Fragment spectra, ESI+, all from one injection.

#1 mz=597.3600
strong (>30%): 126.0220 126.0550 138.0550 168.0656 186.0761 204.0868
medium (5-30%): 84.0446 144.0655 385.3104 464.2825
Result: Fragments with one fitting formula: 144.0655 C6H10NO3+, 84.0446 C4H6NO+. RT = 177 s

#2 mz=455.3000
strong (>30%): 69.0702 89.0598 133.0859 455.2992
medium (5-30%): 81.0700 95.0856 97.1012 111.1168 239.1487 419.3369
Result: Fragments with one fitting formula: 111.1168 C8H15+, 97.1012 C7H13+, 95.0856 C7H11+, 89.0598 C4H9O2+, 81.0700 C6H9+, 69.0702 C5H9+. Ranked ion formulas (unconfirmed): C25H43O7+ (91% of fragment height). RT = 209 s

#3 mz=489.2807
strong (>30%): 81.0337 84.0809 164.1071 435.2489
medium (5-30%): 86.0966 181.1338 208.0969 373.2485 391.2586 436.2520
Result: Best ion formula, uncertain: C23H41N2O9+. This spectrum alone may not be enough to confirm it. Estimated probability 0.53. RT = 158 s.
Peaks:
435.2489 = C23H35N2O6+ (3 H2O lost)
391.2586 = C22H35N2O4+ (CH6O5 lost)
373.2485 = C22H33N2O3+
208.0969 = C11H14NO3+
181.1338 = C10H17N2O+
164.1071 = C10H14NO+
86.0966 = C5H12N+
84.0809 = C5H10N+
81.0337 = C5H5O+

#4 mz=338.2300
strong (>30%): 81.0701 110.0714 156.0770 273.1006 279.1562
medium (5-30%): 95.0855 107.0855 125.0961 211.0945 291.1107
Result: Composition C17H33NNaO4+; not identified further. Another ion of the same compound would help confirm this. Estimated probability 0.97. RT = 188 s.
Peaks:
279.1562 = C14H24NaO4+ (C3H9N lost)
211.0945 = C9H16NaO4+
125.0961 = C8H13O+
107.0855 = C8H11+
95.0855 = C7H11+
81.0701 = C6H9+

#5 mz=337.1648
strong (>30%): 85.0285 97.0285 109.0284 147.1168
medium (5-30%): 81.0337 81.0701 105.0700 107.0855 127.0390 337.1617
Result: Best ion formula, uncertain: C18H25O6+. Estimated probability 0.78. RT = 162 s.
Peaks:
337.1617 = C18H25O6+ precursor
147.1168 = C11H15+
127.0390 = C6H7O3+
109.0284 = C6H5O2+
107.0855 = C8H11+
105.0700 = C8H9+
97.0285 = C5H5O2+
85.0285 = C4H5O2+
81.0701 = C6H9+
81.0337 = C5H5O+

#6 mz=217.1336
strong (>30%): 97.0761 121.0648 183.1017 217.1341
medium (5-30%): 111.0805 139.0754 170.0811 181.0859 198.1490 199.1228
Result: Ion C13H17N2O+, likely [M+H]+ of C13H16N2O; structure open. Estimated probability 0.83. RT = 105 s.
Peaks:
217.1341 = C13H17N2O+ precursor
199.1228 = C13H15N2+ (H2O lost)
121.0648 = C8H9O+ (C5H8N2 lost)
111.0805 = C7H11O+
97.0761 = C5H9N2+

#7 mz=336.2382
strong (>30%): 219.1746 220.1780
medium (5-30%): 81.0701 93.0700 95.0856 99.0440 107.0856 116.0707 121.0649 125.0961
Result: Best ion formula, uncertain: C16H34NO6+. This spectrum alone may not be enough to confirm it. Estimated probability 0.66. RT = 172 s.
Peaks:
219.1746 = C15H23O+
125.0961 = C8H13O+
121.0649 = C8H9O+
107.0856 = C8H11+
99.0440 = C5H7O2+
95.0856 = C7H11+
93.0700 = C7H9+
81.0701 = C6H9+

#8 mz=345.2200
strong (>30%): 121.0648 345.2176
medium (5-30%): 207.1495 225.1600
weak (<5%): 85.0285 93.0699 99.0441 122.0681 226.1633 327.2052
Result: Ion C20H29N2O3+, likely [M+H]+ of C20H28N2O3; structure open. Estimated probability 0.86. RT = 138 s.
Peaks:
345.2176 = C20H29N2O3+ precursor
327.2052 = C20H27N2O2+ (H2O lost)
225.1600 = C12H21N2O2+
207.1495 = C12H19N2O+
121.0648 = C8H9O+
99.0441 = C5H7O2+
93.0699 = C7H9+
85.0285 = C4H5O2+

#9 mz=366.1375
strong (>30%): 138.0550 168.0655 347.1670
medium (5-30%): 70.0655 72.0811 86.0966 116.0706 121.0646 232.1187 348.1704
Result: Best ion formula, uncertain: C14H24NO10+. This spectrum alone may not be enough to confirm it. Estimated probability 0.59. RT = 97 s.
Peaks:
232.1187 = C10H18NO5+
168.0655 = C8H10NO3+
138.0550 = C7H8NO2+
121.0646 = C8H9O+
116.0706 = C5H10NO2+
86.0966 = C5H12N+
72.0811 = C4H10N+
70.0655 = C4H8N+
Chance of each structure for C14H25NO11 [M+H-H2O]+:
Glycan Lacto-N-biose, CC(=O)NC1C(O)OC(CO)C(O)C1OC1OC(CO)C(O)C(O)C1O (0.11)
Gal.beta.1-4GlcNAc, CC(=O)NC1C(O)OC(CO)C(OC2OC(CO)C(O)C(O)C2O)C1O (0.04)
something else (0.85)

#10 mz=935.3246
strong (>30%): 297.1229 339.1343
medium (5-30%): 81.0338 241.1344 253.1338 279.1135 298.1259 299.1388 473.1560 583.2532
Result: Ion C45H51N4O18+, likely [M+H]+ of C45H50N4O18; structure open. Likely class: Tetrapyrroles and derivatives. Estimated probability 0.83. RT = 169 s.
Peaks:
339.1343 = C19H19N2O4+
299.1388 = C17H19N2O3+
297.1229 = C17H17N2O3+
279.1135 = C17H15N2O2+
253.1338 = C16H17N2O+
241.1344 = C15H17N2O+
81.0338 = C5H5O+

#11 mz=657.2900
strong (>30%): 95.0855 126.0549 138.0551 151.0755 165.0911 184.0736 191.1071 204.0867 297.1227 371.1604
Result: Fragments with one fitting formula: 95.0855 C7H11+. RT = 191 s

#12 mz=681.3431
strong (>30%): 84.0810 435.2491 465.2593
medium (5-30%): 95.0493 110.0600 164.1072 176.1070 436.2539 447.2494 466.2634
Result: Fragments with one fitting formula: 84.0810 C5H10N+. RT = 151 s

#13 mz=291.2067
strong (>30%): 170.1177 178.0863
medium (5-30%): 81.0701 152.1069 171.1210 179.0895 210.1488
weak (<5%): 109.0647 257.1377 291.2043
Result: Best ion formula, uncertain: C17H27N2O2+. A better scan would help confirm this. Estimated probability 0.79. RT = 140 s.
Peaks:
291.2043 = C17H27N2O2+ precursor
210.1488 = C12H20NO2+ (C5H7N lost)
178.0863 = C10H12NO2+
170.1177 = C9H16NO2+
152.1069 = C9H14NO+
109.0647 = C7H9O+
81.0701 = C6H9+

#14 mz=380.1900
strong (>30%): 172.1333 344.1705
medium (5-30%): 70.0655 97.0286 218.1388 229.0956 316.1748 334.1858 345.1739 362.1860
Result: Precursor loses 2 H2O to 344.1705, CH2O2 to 334.1858, C6H10O5 to 218.1388. Ranked ion formulas (unconfirmed): C16H30NO9+ (89% of fragment height). Assuming C16H30NO9+: peaks explained: 344.1705 C16H26NO7+, 334.1858 C15H28NO7+, 316.1748 C15H26NO6+, 218.1388 C10H20NO4+, 172.1333 C9H18NO2+, 97.0286 C5H5O2+, 70.0655 C4H8N+. RT = 147 s

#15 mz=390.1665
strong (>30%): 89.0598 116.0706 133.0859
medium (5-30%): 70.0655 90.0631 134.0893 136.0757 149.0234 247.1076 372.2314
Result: Best ion formula, uncertain: C19H24N3O6+. Estimated probability 0.57. RT = 107 s.
Peaks:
247.1076 = C13H15N2O3+
149.0234 = C8H5O3+
136.0757 = C8H10NO+
133.0859 = C6H13O3+
116.0706 = C5H10NO2+
89.0598 = C4H9O2+
70.0655 = C4H8N+
Chance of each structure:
O=C1CCC(C(=O)NC(Cc2ccc(O)cc2)C(=O)N2CCCC2C(=O)O)N1 as [M+H]+ (0.21)
Glu-Tyr-Pro, NC(CCC(=O)O)C(=O)NC(Cc1ccc(O)cc1)C(=O)N1CCCC1C(=O)O as [M+H-H2O]+ (0.04)
something else (0.75)

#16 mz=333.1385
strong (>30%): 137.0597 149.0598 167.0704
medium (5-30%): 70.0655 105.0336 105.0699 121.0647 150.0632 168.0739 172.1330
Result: The ion at 167.0704 would be the monomer if this is a proton-bound dimer. Fragments with one fitting formula: 105.0699 C8H9+, 70.0655 C4H8N+. RT = 96 s

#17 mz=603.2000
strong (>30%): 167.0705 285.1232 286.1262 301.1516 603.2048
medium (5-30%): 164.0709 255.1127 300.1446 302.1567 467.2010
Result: No confident match or formula. RT = 136 s

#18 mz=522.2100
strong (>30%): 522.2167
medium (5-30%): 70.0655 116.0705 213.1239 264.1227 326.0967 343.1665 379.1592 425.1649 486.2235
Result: Fragments with one fitting formula: 116.0705 C5H10NO2+, 70.0655 C4H8N+. Ranked ion formulas (unconfirmed): C27H33NNaO8+ (94% of fragment height). RT = 96 s

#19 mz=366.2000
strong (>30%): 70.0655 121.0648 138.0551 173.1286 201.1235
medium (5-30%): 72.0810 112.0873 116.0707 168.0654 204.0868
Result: Ion C18H28N3O5+, likely [M+H]+ of C18H27N3O5; structure open. Estimated probability 0.89. RT = 113 s.
Peaks:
204.0868 = C8H14NO5+
201.1235 = C9H17N2O3+
173.1286 = C8H17N2O2+
168.0654 = C8H10NO3+
138.0551 = C7H8NO2+
121.0648 = C8H9O+
116.0707 = C5H10NO2+
112.0873 = C5H10N3+
72.0810 = C4H10N+
70.0655 = C4H8N+

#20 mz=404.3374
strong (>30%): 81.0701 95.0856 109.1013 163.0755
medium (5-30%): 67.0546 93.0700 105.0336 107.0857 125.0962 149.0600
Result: Ion C22H46NO5+, likely [M+NH4]+ of C22H42O5; structure open. Estimated probability 0.72. RT = 216 s.
Peaks:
163.0755 = C10H11O2+
149.0600 = C9H9O2+
125.0962 = C8H13O+
109.1013 = C8H13+
107.0857 = C8H11+
105.0336 = C7H5O+
95.0856 = C7H11+
93.0700 = C7H9+
81.0701 = C6H9+
67.0546 = C5H7+

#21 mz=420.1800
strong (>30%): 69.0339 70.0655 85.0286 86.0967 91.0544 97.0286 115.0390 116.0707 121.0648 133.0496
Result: Ranked ion formulas (unconfirmed): C25H26NO5+ (92% of fragment height); C17H30N3O7S+ (100% of fragment height). The first would be C25H25NO5 as [M+H]+. Assuming C25H26NO5+: main product ions: 133.0496 C5H9O4+, 121.0648 C8H9O+, 116.0707 C5H10NO2+, 115.0390 C5H7O3+, 97.0286 C5H5O2+, 91.0544 C7H7+, 86.0967 C5H12N+, 85.0286 C4H5O2+, 70.0655 C4H8N+, 69.0339 C4H5O+. RT = 106 s

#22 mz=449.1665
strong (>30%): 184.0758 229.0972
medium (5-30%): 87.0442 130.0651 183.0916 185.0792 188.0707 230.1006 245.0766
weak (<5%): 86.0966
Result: Fragments with one fitting formula: 130.0651 C9H8N+, 87.0442 C4H7O2+. Ranked ion formulas (unconfirmed): C20H25N4O8+ (100% of fragment height). RT = 112 s

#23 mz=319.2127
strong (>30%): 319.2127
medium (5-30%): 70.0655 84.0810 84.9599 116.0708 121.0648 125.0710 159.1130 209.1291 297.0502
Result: Fragments with one fitting formula: 116.0708 C5H10NO2+, 84.0810 C5H10N+, 70.0655 C4H8N+. RT = 98 s

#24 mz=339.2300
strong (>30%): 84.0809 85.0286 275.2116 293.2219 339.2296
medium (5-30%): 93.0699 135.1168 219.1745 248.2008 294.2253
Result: Fragments with one fitting formula: 135.1168 C10H15+, 93.0699 C7H9+, 85.0286 C4H5O2+, 84.0809 C5H10N+. Ranked ion formulas (unconfirmed): C18H31N2O4+ (94% of fragment height). RT = 176 s

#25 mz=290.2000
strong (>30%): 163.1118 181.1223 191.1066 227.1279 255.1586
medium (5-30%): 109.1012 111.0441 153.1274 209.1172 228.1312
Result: Fragments with one fitting formula: 109.1012 C8H13+. RT = 194 s

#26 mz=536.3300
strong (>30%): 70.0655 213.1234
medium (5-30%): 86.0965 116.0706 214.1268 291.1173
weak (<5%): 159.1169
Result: Best ion formula, uncertain: C28H46N3O7+. Estimated probability 0.68. RT = 206 s.
Peaks:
213.1234 = C10H17N2O3+
116.0706 = C5H10NO2+
86.0965 = C5H12N+
70.0655 = C4H8N+

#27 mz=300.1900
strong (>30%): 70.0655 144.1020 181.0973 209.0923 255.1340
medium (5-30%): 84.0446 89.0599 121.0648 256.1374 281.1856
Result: Fragments with one fitting formula: 89.0599 C4H9O2+, 84.0446 C4H6NO+, 70.0655 C4H8N+. RT = 111 s

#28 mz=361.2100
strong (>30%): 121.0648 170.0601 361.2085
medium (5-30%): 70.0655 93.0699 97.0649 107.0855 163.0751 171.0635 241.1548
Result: Fragments with one fitting formula: 107.0855 C8H11+, 93.0699 C7H9+, 70.0655 C4H8N+. Ranked ion formulas (unconfirmed): C20H29N2O4+ (94% of fragment height). RT = 124 s

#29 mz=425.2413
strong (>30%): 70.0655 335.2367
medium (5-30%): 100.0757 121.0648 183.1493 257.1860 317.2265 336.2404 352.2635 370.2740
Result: Fragments with one fitting formula: 70.0655 C4H8N+. RT = 145 s

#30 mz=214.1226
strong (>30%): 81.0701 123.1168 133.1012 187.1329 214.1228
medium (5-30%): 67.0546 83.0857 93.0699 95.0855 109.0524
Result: Ion C14H16NO+, likely [M+H]+ of C14H15NO; structure open. Likely class: Benzene and substituted derivatives. Estimated probability 1.00. RT = 214 s.
Peaks:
214.1228 = C14H16NO+ precursor
133.1012 = C10H13+ (C4H3NO lost)
109.0524 = C6H7NO+•
95.0855 = C7H11+
93.0699 = C7H9+
83.0857 = C6H11+
81.0701 = C6H9+
67.0546 = C5H7+

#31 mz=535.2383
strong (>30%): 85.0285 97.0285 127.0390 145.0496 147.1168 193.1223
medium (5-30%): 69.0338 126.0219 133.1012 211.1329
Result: Ion C24H39O13+, likely [M+H]+ of C24H38O13; structure open. Estimated probability 0.82. RT = 159 s.
Peaks:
211.1329 = C12H19O3+
193.1223 = C12H17O2+
147.1168 = C11H15+
145.0496 = C6H9O4+
133.1012 = C10H13+
127.0390 = C6H7O3+
97.0285 = C5H5O2+
85.0285 = C4H5O2+
69.0338 = C4H5O+

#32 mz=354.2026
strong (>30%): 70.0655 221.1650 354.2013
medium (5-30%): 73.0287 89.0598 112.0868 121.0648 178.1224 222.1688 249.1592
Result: Best ion formula, uncertain: C17H28N3O5+. A better scan would help confirm this. Estimated probability 0.71. RT = 104 s.
Peaks:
354.2013 = C17H28N3O5+ precursor
249.1592 = C14H21N2O2+
221.1650 = C13H21N2O+
178.1224 = C11H16NO+
121.0648 = C8H9O+
112.0868 = C5H10N3+
73.0287 = C3H5O2+
70.0655 = C4H8N+

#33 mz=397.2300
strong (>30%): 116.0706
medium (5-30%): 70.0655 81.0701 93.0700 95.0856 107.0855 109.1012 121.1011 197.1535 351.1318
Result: Fragments with one fitting formula: 121.1011 C9H13+, 116.0706 C5H10NO2+, 109.1012 C8H13+, 107.0855 C8H11+, 95.0856 C7H11+, 93.0700 C7H9+, 81.0701 C6H9+, 70.0655 C4H8N+. RT = 190 s

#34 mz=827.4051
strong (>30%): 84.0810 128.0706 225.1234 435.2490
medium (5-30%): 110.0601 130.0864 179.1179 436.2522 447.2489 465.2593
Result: Fragments with one fitting formula: 84.0810 C5H10N+. RT = 147 s

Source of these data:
Source: Homo sapiens
Acquired on: Q Exactive
Sample: method: C18 reverse phase, positive ESI, Q Exactive; material: feces; extract: ethanol-water (9:1); time: day 9
Repository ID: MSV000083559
